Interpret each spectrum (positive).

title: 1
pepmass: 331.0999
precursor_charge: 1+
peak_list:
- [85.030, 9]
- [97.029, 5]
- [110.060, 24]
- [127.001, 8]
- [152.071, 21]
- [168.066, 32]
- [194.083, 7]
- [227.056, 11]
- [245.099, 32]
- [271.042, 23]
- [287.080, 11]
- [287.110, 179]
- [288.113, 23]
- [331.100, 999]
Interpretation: Best ion formula, uncertain: C12H20NaO9+. It comes off at 73 s.
Peak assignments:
  127.001: C3H4NaO4+
  227.056: C10H11O6+
  245.099: C9H18NaO6+ (loss of C3H2O3)
  271.042: C9H12NaO8+ (loss of C3H8O)
  287.110: C11H20NaO7+ (loss of CO2)
  331.100: C12H20NaO9+ precursor

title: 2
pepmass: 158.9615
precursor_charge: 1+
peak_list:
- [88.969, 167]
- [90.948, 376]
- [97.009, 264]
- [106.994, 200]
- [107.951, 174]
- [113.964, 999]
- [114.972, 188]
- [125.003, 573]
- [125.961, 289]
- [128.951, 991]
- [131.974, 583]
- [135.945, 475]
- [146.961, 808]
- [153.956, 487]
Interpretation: Reads as inorganic or metal-containing ion. It comes off at 74 s.

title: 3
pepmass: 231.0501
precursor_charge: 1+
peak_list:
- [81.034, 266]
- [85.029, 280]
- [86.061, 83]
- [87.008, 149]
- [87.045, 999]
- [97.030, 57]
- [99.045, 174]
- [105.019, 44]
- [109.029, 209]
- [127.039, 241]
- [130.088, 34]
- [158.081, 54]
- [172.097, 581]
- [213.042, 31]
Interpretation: Best ion formula, uncertain: C9H11O7+. May be an in-source fragment. It comes off at 76 s.
Peak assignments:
  81.034: C5H5O+
  85.029: C4H5O2+
  87.008: C3H3O3+
  87.045: C4H7O2+
  99.045: C5H7O2+
  105.019: C3H5O4+
  109.029: C6H5O2+
  127.039: C6H7O3+

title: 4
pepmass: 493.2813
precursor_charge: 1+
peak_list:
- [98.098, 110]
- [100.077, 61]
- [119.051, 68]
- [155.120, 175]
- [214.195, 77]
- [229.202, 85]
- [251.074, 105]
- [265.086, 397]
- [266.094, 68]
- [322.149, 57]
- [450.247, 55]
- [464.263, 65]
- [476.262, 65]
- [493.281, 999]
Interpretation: Ion formula C28H37N4O4+; adduct and structure open. This scan alone may not settle the call. It comes off at 76 s.

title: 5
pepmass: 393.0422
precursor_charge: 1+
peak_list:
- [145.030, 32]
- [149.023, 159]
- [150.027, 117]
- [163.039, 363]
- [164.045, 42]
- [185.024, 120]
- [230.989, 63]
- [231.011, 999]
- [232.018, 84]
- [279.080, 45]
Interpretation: Tentatively 2-O-Caffeoylhydroxycitric acid, O=C(O)CC(O)(C(=O)O)C(OC(=O)C=Cc1ccc(O)c(O)c1)C(=O)O (C15H14O11, [M+Na]+). It comes off at 76 s.
Peak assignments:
  149.023: C8H5O3+
  163.039: C9H7O3+
  231.011: C6H8NaO8+
Candidates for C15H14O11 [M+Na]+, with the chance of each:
  59% 2-O-Caffeoylhydroxycitric acid, O=C(O)CC(O)(C(=O)O)C(OC(=O)C=Cc1ccc(O)c(O)c1)C(=O)O
  41% other

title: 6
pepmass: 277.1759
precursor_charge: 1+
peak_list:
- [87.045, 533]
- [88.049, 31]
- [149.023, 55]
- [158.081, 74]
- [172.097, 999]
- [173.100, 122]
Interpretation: Best ion formula, uncertain: C12H25N2O5+. It comes off at 76 s.
Peak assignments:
  87.045: C4H7O2+
  149.023: C8H5O3+
  158.081: C7H12NO3+
  172.097: C8H14NO3+

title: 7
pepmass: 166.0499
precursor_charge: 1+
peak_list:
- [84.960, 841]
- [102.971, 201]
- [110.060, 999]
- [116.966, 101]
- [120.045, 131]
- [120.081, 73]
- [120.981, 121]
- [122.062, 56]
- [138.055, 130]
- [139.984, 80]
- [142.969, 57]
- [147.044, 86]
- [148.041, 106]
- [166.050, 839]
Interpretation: Best ion formula, uncertain: C8H8NO3+. May be an in-source fragment. It comes off at 76 s.

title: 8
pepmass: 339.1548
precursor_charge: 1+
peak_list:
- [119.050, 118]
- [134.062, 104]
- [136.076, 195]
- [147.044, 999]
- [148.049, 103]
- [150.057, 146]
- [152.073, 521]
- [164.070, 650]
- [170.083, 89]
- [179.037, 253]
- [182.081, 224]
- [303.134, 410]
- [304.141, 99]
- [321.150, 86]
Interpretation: Best ion formula, uncertain: C16H23N2O6+. It comes off at 77 s.
Peak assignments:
  119.050: C8H7O+
  136.076: C8H10NO+
  147.044: C9H7O2+
  164.070: C9H10NO2+
  182.081: C9H12NO3+
  303.134: C16H19N2O4+ (loss of 2 H2O)

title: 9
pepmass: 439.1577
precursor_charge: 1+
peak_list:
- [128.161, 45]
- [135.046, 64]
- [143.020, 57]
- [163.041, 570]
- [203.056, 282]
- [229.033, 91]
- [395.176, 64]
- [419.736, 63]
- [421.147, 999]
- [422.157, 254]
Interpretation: C19H28NaO10+; most likely C19H28O10 as [M+Na]+. No structure assigned. It comes off at 77 s.
Peak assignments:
  203.056: C8H11O6+
  229.033: C7H10NaO7+
  421.147: C19H26NaO9+ (loss of H2O)
  422.157: C19H27NaO9+•

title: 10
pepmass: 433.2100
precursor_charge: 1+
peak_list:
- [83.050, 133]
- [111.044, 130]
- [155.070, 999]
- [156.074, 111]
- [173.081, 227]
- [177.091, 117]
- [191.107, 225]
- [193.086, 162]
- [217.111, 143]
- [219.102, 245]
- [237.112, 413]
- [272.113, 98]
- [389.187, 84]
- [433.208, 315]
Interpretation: Low-mass fragments fit 111.044 C6H7O2+, 83.050 C5H7O+. It comes off at 78 s.

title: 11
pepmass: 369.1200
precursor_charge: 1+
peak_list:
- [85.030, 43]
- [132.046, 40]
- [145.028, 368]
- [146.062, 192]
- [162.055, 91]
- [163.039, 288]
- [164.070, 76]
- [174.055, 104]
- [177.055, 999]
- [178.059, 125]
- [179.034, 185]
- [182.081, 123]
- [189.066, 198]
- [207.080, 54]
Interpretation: [M+H]+ of C17H20O9; a weak lead is 3-O-Feruloylquinic acid, COc1cc(C=CC(=O)OC2CC(O)(C(=O)O)CC(O)C2O)ccc1O or something close to it. It comes off at 78 s.
Peak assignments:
  145.028: C9H5O2+
  163.039: C9H7O3+
  177.055: C10H9O3+
  179.034: C9H7O4+
  207.080: C15H11O+
Candidates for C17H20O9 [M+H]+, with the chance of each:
  17% 3-O-Feruloylquinic acid, COc1cc(C=CC(=O)OC2CC(O)(C(=O)O)CC(O)C2O)ccc1O
  83% other

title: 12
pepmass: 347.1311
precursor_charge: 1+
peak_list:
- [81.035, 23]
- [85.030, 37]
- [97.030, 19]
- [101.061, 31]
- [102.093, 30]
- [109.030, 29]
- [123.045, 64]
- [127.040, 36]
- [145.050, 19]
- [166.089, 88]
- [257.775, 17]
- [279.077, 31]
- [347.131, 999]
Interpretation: Best ion formula, uncertain: C13H24NaO9+. This scan alone may not settle the call. It comes off at 78 s.

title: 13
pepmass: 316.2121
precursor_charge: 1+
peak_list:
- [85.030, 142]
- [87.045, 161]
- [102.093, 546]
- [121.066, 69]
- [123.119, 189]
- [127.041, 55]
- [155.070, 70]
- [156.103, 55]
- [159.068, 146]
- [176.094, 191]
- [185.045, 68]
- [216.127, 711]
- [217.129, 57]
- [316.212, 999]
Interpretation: Best ion formula, uncertain: C16H30NO5+. This scan alone may not settle the call. Some main peaks are unassigned, so the spectrum may be mixed. It comes off at 78 s.

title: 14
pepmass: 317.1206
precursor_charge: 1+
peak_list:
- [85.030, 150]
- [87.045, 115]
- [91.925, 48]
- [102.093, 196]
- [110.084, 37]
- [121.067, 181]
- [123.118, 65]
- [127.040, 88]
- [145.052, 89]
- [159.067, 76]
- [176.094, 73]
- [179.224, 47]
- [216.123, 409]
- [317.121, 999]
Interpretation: Best ion formula, uncertain: C12H22NaO8+. This scan alone may not settle the call. It comes off at 79 s.

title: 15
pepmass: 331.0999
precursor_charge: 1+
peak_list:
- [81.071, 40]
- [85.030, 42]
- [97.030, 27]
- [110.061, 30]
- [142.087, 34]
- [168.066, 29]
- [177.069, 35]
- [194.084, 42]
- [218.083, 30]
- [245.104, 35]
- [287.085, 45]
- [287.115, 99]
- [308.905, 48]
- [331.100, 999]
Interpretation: Ion formula C12H20NaO9+; adduct and structure open. This scan alone may not settle the call. It comes off at 79 s.

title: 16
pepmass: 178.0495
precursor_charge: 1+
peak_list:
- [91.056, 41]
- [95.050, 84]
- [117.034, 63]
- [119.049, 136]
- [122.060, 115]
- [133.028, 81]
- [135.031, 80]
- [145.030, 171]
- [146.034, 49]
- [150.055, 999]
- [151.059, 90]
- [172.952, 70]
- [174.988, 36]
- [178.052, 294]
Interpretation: C9H8NO3+; most likely C9H7NO3 as [M+H]+. No structure assigned. It comes off at 79 s.
Peak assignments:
  95.050: C6H7O+ (loss of C3HNO2)
  117.034: C8H5O+ (loss of CH3NO2)
  119.049: C8H7O+ (loss of CHNO2)
  122.060: C7H8NO+ (loss of C2O2)
  133.028: C8H5O2+ (loss of CH3NO)
  150.055: C8H8NO2+ (loss of CO)
Candidates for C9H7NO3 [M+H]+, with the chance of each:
  18% 5-Methoxyisatin, COc1ccc2c(c1)C(=O)C(=O)N2
  82% other

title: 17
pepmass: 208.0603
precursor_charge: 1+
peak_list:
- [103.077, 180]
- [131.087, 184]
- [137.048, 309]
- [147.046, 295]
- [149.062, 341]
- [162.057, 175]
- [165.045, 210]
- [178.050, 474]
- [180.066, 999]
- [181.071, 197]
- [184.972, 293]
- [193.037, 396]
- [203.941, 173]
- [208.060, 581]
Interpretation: Best ion formula, uncertain: C10H10NO4+. It comes off at 80 s.

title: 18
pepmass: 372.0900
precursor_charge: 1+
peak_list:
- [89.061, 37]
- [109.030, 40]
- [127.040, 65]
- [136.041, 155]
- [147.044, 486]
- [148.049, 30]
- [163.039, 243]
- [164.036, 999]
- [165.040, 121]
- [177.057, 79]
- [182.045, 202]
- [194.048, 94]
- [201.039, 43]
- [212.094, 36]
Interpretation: Best ion formula, uncertain: C15H18NO10+. Some main peaks are unassigned, so the spectrum may be mixed. It comes off at 80 s.

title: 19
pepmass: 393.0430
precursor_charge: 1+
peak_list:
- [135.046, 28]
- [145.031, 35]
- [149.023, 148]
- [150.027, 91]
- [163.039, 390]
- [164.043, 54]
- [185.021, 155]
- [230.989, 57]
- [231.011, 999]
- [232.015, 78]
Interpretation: Tentatively 2-O-Caffeoylhydroxycitric acid, O=C(O)CC(O)(C(=O)O)C(OC(=O)C=Cc1ccc(O)c(O)c1)C(=O)O (C15H14O11, [M+Na]+). It comes off at 82 s.
Peak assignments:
  149.023: C8H5O3+
  163.039: C9H7O3+
  185.021: C9H6NaO3+
  231.011: C6H8NaO8+
Candidates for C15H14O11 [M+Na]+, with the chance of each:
  59% 2-O-Caffeoylhydroxycitric acid, O=C(O)CC(O)(C(=O)O)C(OC(=O)C=Cc1ccc(O)c(O)c1)C(=O)O
  41% other

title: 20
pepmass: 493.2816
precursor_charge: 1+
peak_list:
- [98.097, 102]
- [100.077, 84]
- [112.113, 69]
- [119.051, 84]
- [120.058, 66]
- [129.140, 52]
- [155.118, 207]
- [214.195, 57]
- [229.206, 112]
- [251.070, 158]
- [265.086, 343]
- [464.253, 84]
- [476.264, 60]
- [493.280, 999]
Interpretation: [M+H]+ of C28H36N4O4; a weak lead is O=C1C2c3cc(ccc3OC2c2ccc(O)cc2)C2CC(O)=NCCCN1CCCCNCCCN2 or something close to it. Class: 2-arylbenzofuran flavonoids. This scan alone may not settle the call. It comes off at 82 s.
Peak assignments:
  98.097: C6H12N+
  112.113: C7H14N+
  120.058: C8H8O+•
  155.118: C8H15N2O+
  265.086: C17H13O3+
  493.280: C28H37N4O4+ precursor
Candidates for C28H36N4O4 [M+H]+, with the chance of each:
  30% O=C1C2c3cc(ccc3OC2c2ccc(O)cc2)C2CC(O)=NCCCN1CCCCNCCCN2
  7% O=C1CC2NCCCCNCCCN(CCCN1)C(=O)C1c3cc2ccc3OC1c1ccc(O)cc1
  6% O=C1CC2NCCCNCCCCN(CCCN1)C(=O)C=Cc1ccc(O)c(c1)Oc1ccc2cc1
  5% O=C1CC2NCCCNCCCCN(CCCN1)C(=O)C1c3c(cccc32)OC1c1ccc(O)cc1
  52% other

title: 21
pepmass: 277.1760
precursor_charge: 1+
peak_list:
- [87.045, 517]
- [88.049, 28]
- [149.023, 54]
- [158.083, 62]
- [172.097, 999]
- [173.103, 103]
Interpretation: Best ion formula, uncertain: C12H25N2O5+. It comes off at 82 s.
Peak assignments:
  87.045: C4H7O2+
  149.023: C8H5O3+
  172.097: C8H14NO3+

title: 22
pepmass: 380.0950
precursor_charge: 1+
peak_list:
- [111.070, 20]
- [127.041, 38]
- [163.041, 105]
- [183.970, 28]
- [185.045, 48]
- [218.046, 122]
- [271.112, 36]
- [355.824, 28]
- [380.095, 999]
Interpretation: [M+Na]+ of C15H19NO9; a weak lead is HMBOA + O-Hex, COc1ccc2c(c1)OC(OC1OC(CO)C(O)C(O)C1O)C(=O)N2 or something close to it. This scan alone may not settle the call. It comes off at 83 s.
Peak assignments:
  185.045: C8H9O5+
  218.046: C11H8NO4+
  380.095: C15H19NNaO9+ precursor
Candidates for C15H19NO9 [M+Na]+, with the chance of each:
  66% HMBOA + O-Hex, COc1ccc2c(c1)OC(OC1OC(CO)C(O)C(O)C1O)C(=O)N2
  7% cyclo-dopa 5-O-glucoside, O=C(O)C1Cc2cc(OC3OC(CO)C(O)C(O)C3O)c(O)cc2N1
  3% O=C1Nc2ccc(CO)cc2OC1OC1OC(CO)C(O)C(O)C1O
  24% other

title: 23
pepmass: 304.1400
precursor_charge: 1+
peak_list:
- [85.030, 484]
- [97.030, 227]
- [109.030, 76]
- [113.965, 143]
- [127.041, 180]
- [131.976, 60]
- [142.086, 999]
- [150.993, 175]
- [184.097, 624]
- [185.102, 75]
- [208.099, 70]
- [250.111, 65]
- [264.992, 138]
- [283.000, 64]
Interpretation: Best ion formula, uncertain: C13H22NO7+. This scan alone may not settle the call. It comes off at 83 s.
Peak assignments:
  142.086: C7H12NO2+
  184.097: C9H14NO3+

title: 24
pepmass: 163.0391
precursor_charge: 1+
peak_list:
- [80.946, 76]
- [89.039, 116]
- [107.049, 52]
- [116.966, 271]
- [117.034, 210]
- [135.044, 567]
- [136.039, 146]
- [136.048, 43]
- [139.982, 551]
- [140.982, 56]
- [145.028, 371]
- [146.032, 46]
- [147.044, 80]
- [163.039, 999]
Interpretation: Best ion formula, uncertain: C9H7O3+. It comes off at 83 s.
Peak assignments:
  89.039: C7H5+ (loss of C2H2O3)
  107.049: C7H7O+ (loss of C2O2)
  117.034: C8H5O+ (loss of CH2O2)
  135.044: C8H7O2+ (loss of CO)
  145.028: C9H5O2+ (loss of H2O)
  163.039: C9H7O3+ precursor
Candidates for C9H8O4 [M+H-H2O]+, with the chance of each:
  30% Caffeic acid, O=C(O)C=Cc1ccc(O)c(O)c1
  70% other

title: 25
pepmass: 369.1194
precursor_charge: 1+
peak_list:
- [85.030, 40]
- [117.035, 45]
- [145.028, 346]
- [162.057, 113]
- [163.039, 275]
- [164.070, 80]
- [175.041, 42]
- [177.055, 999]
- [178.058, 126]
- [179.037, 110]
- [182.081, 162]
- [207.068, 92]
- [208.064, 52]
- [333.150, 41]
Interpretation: [M+H]+ of C17H20O9; a weak lead is 3-O-Feruloylquinic acid, COc1cc(C=CC(=O)OC2CC(O)(C(=O)O)CC(O)C2O)ccc1O or something close to it. This scan alone may not settle the call. It comes off at 84 s.
Peak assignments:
  145.028: C9H5O2+
  163.039: C9H7O3+
  177.055: C10H9O3+
Candidates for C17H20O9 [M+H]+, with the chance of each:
  13% 4-Feruloylquinic acid, COc1cc(C=CC(=O)OC2C(O)CC(O)(C(=O)O)CC2O)ccc1O
  10% 3-O-Feruloylquinic acid, COc1cc(C=CC(=O)OC2CC(O)(C(=O)O)CC(O)C2O)ccc1O
  3% Methyl chlorogenate, COC(=O)C1(O)CC(O)C(O)C(OC(=O)C=Cc2ccc(O)c(O)c2)C1
  74% other

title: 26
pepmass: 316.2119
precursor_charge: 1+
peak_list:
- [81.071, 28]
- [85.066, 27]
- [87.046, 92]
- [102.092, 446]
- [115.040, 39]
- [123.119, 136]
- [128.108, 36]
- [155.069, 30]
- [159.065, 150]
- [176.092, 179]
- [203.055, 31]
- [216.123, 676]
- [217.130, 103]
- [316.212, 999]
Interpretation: [M+H]+ of C16H29NO5; a weak lead is COC(=O)CCC(=O)OCCN1C(C)(C)CC(O)CC1(C)C or something close to it. This scan alone may not settle the call. It comes off at 84 s.
Peak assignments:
  81.071: C6H9+
  102.092: C5H12NO+
  159.065: C7H11O4+
  176.092: C7H14NO4+
  216.123: C10H18NO4+
  316.212: C16H30NO5+ precursor
Candidates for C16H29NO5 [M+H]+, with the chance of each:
  29% COC(=O)CCC(=O)OCCN1C(C)(C)CC(O)CC1(C)C
  6% C=C(CC(=O)OC)OOCCN1C(C)(C)CC(O)CC1(C)C
  4% COC(=O)CCC(=O)OCCN1C(C)(C)CCC(O)C1(C)C
  3% COC(=O)CCC(=O)OC1CC(C)(C)N(CCO)C(C)(C)C1 (in silico)
  58% other

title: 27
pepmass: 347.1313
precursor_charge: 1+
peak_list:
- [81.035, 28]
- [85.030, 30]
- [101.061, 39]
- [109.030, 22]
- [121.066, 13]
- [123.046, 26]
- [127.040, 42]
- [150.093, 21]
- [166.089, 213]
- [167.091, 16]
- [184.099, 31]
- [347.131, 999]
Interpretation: Best ion formula, uncertain: C13H24NaO9+. This scan alone may not settle the call. It comes off at 84 s.

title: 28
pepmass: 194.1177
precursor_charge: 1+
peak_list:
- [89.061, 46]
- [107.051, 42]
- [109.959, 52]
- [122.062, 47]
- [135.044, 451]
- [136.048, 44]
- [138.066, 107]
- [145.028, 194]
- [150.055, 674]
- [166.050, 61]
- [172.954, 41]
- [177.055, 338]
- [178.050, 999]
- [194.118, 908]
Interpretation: Ion formula C11H16NO2+; adduct and structure open. This scan alone may not settle the call. It comes off at 85 s.

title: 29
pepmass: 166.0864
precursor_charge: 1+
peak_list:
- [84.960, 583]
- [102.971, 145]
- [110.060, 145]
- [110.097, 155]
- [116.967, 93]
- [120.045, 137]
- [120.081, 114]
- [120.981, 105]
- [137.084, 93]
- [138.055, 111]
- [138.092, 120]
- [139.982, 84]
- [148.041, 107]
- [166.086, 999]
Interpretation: C9H12NO2+; most likely C9H11NO2 as [M+H]+. No structure assigned. It comes off at 85 s.

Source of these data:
Sample origin: Zea mays
Mass spectrometer: Q-Exactive
Method: Q-Exactive LC-MS/MS
Health: infected
Project: 3D-Maize I
Accession: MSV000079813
